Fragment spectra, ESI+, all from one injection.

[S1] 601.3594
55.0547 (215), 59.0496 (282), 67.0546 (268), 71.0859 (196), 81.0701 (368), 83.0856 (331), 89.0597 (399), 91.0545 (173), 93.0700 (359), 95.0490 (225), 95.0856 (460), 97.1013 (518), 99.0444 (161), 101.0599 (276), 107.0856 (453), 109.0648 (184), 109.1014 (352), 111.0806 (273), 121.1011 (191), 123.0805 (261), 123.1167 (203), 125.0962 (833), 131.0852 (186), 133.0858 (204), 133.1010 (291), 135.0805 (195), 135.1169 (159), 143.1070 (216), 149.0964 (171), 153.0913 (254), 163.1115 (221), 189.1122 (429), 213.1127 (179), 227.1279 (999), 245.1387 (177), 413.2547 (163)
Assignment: Likely formula C31H52O11 ([M+H]+, ion C31H53O11+). Another ion of the same compound would help confirm this. Estimated probability 0.76. RT = 233 s

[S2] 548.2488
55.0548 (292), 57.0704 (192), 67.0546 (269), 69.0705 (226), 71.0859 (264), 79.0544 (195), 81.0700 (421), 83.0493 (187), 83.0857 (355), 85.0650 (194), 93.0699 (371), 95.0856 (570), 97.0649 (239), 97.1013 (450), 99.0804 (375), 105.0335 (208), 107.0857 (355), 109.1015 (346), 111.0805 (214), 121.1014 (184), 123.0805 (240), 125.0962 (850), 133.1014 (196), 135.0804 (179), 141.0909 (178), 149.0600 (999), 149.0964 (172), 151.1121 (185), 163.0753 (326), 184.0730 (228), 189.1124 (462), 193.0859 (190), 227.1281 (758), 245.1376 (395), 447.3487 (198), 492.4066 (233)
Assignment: Low-mass fragments fit 97.1013 C7H13+, 95.0856 C7H11+, 81.0700 C6H9+. Tentative formulas, best first: C28H38NO10+, score 0.18. RT = 232 s

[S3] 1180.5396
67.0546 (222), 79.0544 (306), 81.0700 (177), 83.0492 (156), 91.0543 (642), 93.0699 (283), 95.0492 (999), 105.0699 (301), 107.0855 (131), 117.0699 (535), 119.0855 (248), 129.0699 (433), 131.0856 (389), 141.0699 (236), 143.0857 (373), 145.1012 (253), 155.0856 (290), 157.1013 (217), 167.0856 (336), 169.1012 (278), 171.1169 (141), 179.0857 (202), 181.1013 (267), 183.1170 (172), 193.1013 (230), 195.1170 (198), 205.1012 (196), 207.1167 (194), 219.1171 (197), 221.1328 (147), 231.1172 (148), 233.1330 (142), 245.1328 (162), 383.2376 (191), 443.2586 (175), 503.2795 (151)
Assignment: Low-mass fragments fit 129.0699 C10H9+, 117.0699 C9H9+, 91.0543 C7H7+. Often a marker: 91.0543 (benzyl or tropylium); isomers are possible. RT = 232 s

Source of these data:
Organism: Homo sapiens
Acquired on: Q Exactive
Run details: extract: ethanol-water (9:1); material: oral cavity swab; time: day 2; method: C18 reverse phase, positive ESI, Q Exactive
Repository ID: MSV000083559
